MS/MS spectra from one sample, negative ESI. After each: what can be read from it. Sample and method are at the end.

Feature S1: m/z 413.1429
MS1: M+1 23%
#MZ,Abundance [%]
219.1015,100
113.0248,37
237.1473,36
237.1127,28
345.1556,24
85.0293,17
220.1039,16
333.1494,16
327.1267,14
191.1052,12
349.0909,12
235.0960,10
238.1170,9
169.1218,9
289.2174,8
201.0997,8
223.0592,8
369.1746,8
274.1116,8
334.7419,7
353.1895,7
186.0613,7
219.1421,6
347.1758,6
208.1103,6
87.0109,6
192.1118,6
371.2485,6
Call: Mass differences fit C6H8O6 to 237.1127. Observed at 6.0 min. CE 15.

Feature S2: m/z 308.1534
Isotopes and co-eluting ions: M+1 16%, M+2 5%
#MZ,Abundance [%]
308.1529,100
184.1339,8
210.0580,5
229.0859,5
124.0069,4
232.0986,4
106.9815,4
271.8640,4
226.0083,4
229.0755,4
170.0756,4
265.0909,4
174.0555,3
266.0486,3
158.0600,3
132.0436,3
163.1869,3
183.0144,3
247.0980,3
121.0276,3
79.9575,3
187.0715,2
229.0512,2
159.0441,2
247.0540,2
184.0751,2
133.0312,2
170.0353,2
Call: No annotation. Observed at 3.4 min. CE 15.

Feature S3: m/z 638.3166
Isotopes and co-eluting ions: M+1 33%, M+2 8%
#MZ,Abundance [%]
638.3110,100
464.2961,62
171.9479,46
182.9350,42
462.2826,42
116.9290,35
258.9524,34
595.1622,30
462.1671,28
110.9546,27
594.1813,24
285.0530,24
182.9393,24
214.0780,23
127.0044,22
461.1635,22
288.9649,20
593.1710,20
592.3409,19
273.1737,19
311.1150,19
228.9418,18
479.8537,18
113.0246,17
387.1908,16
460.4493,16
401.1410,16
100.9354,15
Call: Mass differences fit C6H8O6 to 462.2826. Observed at 6.4 min. CE 15.

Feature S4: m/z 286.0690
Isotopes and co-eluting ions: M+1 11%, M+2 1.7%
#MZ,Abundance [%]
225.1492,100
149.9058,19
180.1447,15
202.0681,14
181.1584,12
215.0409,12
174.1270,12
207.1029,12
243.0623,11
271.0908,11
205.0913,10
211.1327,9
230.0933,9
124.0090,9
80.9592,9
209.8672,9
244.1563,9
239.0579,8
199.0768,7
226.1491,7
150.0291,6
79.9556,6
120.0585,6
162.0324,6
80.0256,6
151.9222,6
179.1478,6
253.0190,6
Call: Tentative composition C13H13NNaO5-. This ion alone may not settle the call. Much of the strong signal is not assigned to this ion. Observed at 6.3 min. CE 15.

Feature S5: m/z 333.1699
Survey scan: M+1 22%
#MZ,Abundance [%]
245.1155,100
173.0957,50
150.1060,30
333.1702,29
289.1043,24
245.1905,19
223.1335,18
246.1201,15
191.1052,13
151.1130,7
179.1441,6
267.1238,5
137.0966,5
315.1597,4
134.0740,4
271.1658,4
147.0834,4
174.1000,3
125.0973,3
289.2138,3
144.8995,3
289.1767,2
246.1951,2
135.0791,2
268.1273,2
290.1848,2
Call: Tentative composition C19H25O5-. Much of the strong signal is not assigned to this ion. Observed at 7.7 min. CE 15.

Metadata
Acquired on: Waters SYNAPT G2-S
